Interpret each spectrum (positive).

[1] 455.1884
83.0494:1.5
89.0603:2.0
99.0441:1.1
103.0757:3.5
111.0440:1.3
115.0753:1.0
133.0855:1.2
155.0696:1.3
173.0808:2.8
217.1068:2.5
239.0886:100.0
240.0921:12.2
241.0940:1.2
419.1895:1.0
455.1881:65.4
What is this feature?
Best ion formula, uncertain: C20H32NaO10+. Estimated probability 0.66. RT = 3.0 min

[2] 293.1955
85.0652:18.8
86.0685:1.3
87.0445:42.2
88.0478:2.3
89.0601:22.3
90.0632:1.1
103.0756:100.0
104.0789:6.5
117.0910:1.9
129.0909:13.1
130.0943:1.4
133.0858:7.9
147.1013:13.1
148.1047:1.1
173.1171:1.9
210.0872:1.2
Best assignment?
Main product ions: 103.0756 C5H11O2+, 89.0601 C4H9O2+, 87.0445 C4H7O2+. C14H29O6+; most likely C14H28O6 as [M+H]+. No structure assigned. Estimated probability 0.84. RT = 3.0 min.
Structure candidates for C14H28O6 [M+H]+, most likely first: C=CCOCCOCCOCCOCCOCCOC 0.47; 2,12-dimethyl-1,4,7,10,13,16-hexaoxacyclooctadecane, CC1COCCOCCOCC(C)OCCOCCO1 0.03; other 0.50

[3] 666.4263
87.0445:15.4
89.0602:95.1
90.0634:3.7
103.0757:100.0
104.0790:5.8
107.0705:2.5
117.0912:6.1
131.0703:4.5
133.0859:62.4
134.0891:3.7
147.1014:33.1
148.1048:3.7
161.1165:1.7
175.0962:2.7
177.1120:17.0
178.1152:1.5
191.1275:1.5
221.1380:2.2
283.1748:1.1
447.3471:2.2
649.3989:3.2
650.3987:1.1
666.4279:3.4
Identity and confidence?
Fragments: 103.0757 C5H11O2+, 89.0602 C4H9O2+. Likely COCCOCCOCCOCCOCCOCCOCCOCCOCCOCCOCCOCCOCCOCCO (C29H60O15, [M+NH4]+). Estimated probability 0.72. RT = 3.0 min.
Structure candidates for C29H60O15 [M+NH4]+, most likely first: COCCOCCOCCOCCOCCOCCOCCOCCOCCOCCOCCOCCOCCOCCO 0.72; other 0.28

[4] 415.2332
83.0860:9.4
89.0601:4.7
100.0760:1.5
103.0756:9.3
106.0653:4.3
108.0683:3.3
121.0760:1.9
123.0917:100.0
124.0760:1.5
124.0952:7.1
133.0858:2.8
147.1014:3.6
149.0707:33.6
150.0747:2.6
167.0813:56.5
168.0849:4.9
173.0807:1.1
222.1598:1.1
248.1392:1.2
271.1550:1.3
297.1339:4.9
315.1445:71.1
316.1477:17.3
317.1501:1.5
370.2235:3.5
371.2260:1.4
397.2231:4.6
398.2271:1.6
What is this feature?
Main product ions: 315.1445 C16H19N4O3+, 167.0813 C8H11N2O2+, 149.0707 C8H9N2O+, 123.0917 C7H11N2+, 103.0756 C5H11O2+, 83.0860 C6H11+. Best ion formula, uncertain: C22H31N4O4+. Estimated probability 0.78. RT = 3.0 min

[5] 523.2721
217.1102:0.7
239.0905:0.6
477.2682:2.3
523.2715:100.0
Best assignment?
C22H44NaO12+; most likely C22H44O12 as [M+Na]+. No structure assigned. This ion alone may not settle the call. Estimated probability 0.87. RT = 3.0 min

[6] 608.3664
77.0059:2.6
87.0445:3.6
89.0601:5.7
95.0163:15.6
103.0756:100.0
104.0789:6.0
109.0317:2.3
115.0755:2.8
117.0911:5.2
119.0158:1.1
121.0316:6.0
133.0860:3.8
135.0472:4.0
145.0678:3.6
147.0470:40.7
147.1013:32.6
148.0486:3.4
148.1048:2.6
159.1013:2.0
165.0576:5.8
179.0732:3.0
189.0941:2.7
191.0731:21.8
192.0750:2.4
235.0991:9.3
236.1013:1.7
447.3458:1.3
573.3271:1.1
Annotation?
Main product ions: 235.0991 C13H15O4+, 147.1013 C7H15O3+, 147.0470 C6H11O2S+, 121.0316 C4H9O2S+, 103.0756 C5H11O2+, 95.0163 C2H7O2S+. Best ion formula, uncertain: C26H58NO12S+. Estimated probability 0.85. RT = 3.0 min

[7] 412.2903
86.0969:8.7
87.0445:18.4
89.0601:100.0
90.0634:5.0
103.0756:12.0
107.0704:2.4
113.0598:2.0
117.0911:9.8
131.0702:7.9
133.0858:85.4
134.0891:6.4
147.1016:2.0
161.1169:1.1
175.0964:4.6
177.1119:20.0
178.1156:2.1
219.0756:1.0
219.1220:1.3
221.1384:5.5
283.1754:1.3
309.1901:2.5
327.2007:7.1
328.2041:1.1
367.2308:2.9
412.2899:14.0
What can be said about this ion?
Main product ions: 177.1119 C8H17O4+, 89.0601 C4H9O2+. Best ion formula, uncertain: C19H42NO8+. Estimated probability 0.76. RT = 3.1 min

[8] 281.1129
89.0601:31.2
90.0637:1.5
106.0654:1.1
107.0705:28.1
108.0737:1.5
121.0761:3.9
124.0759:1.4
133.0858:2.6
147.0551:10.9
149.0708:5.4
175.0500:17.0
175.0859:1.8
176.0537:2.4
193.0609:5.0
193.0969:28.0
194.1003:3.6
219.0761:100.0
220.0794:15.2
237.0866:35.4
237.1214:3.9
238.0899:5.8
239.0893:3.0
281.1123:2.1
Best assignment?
Best ion formula, uncertain: C13H17N2O5+. This scan alone may not settle the call. Estimated probability 0.84. RT = 3.1 min.
Structure candidates, most likely first: Cc1ccc(NC(=O)OCCO)cc1NC(=O)OCCO as [M+H-H2O]+ 0.24; C=COC(=O)Nc1cc(NC(=O)OCCO)ccc1C as [M+H]+ (in silico) 0.03; other 0.73

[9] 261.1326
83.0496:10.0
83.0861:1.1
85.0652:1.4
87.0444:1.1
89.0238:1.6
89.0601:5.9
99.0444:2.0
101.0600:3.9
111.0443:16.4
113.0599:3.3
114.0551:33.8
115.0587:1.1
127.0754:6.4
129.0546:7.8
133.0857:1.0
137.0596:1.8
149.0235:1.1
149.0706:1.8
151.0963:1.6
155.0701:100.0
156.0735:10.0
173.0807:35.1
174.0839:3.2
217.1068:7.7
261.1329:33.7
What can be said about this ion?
Peaks explained: 217.1068 C10H17O5+, 173.0807 C8H13O4+, 129.0546 C6H9O3+, 127.0754 C7H11O2+, 111.0443 C6H7O2+, 83.0496 C5H7O+. Tentatively 1,4,7,10-tetraoxacyclohexadecane-11,16-dione, O=C1CCCCC(=O)OCCOCCOCCO1 (C12H20O6, [M+H]+). Estimated probability 0.54. RT = 3.1 min.
Structure candidates for C12H20O6 [M+H]+, most likely first: 1,4,7,10-tetraoxacyclohexadecane-11,16-dione, O=C1CCCCC(=O)OCCOCCOCCO1 0.54; other 0.46

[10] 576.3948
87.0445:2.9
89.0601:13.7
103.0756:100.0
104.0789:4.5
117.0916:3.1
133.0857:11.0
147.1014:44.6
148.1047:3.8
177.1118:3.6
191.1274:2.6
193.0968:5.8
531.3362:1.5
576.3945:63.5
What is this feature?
Assigned ions: 147.1014 C7H15O3+, 103.0756 C5H11O2+, 89.0601 C4H9O2+. C26H58NO12+; most likely C26H54O12 as [M+NH4]+. No structure assigned. Likely class: Organooxygen compounds. Estimated probability 0.76. RT = 3.1 min.
Structure candidates for C26H54O12 [M+NH4]+, most likely first: COCCOCCOCCOCCOCCOCCOCCOCCOCCOCCOCCOC(C)C 0.47; CCCOCCOCCOCCOCCOCCOCCOCCOCCOCCOCCOCCOC 0.10; CCOCCOCCOCCOCCOCCOCCOCCOCCOCCOCCOCCOCC 0.03; other 0.40

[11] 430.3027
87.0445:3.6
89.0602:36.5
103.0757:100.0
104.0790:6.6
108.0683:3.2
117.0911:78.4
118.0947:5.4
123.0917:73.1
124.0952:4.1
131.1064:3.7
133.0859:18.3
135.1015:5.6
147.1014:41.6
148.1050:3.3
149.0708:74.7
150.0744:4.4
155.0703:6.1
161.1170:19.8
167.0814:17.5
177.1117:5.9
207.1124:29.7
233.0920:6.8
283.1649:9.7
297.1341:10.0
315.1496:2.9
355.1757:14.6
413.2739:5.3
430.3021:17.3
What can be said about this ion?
Fragment formulas: 117.0911 C6H13O2+, 103.0757 C5H11O2+. Best ion formula, uncertain: C19H44NO9+. Estimated probability 0.77. RT = 3.1 min

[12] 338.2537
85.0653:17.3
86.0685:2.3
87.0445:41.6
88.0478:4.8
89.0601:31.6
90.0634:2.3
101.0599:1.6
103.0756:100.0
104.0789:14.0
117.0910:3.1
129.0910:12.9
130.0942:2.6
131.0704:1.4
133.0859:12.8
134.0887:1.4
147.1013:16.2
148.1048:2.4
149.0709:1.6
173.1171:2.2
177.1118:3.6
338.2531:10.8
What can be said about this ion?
Fragments: 103.0756 C5H11O2+, 87.0445 C4H7O2+. Best ion formula, uncertain: C16H36NO6+. Estimated probability 0.57. RT = 3.1 min.
Structure candidates for C16H32O6 [M+NH4]+, most likely first: C=CCOCCOCCOCCOCCOCCOC(C)C 0.13; C=CCOCCOCCOCCOCCOCCOCCC (in silico) 0.09; other 0.78

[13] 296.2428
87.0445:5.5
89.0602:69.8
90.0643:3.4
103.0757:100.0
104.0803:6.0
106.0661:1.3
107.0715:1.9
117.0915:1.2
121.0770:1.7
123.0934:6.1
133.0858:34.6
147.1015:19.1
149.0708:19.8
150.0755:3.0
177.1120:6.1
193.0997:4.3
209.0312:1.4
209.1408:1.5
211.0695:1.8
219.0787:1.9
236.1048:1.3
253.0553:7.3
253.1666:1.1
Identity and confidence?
Peaks explained: 103.0757 C5H11O2+, 89.0602 C4H9O2+. Best ion formula, uncertain: C14H34NO5+. Estimated probability 0.62. RT = 3.1 min.
Structure candidates for C14H30O5 [M+NH4]+, most likely first: 1-[2-[2-[2-(2-methoxyethoxy)ethoxy]ethoxy]ethoxy]pentane, CCCCCOCCOCCOCCOCCOC 0.18; CCC(C)COCCOCCOCCOCCOC 0.09; COCCOCCOCCOCCOCCC(C)C 0.03; other 0.70

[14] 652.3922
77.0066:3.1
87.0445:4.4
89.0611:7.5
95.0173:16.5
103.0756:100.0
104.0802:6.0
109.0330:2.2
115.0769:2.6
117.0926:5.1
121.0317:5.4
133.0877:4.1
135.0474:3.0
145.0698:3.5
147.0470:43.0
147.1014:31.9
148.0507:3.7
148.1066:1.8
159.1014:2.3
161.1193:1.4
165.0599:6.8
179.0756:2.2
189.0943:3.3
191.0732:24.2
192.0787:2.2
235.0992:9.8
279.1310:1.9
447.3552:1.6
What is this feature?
Best ion formula, uncertain: C28H62NO13S+. Estimated probability 0.53. RT = 3.1 min

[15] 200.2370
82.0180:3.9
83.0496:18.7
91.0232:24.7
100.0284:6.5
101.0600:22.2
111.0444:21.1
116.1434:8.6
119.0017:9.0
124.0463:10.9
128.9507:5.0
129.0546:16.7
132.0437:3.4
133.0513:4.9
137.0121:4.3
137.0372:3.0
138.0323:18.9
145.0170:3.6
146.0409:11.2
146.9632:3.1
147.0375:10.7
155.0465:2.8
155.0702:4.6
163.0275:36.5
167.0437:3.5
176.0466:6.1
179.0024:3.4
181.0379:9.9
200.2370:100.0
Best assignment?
Best ion formula, uncertain: C13H30N+. Much of the strong signal is not assigned to this ion. RT = 3.1 min

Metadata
Source: Homo sapiens
Instrument: Q Exactive
Study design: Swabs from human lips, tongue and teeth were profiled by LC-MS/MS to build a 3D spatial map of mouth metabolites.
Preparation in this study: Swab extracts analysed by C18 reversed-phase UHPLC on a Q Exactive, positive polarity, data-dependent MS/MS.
Material: mouth swab
Method: C18 RP-UHPLC, Q Exactive, positive mode
Project: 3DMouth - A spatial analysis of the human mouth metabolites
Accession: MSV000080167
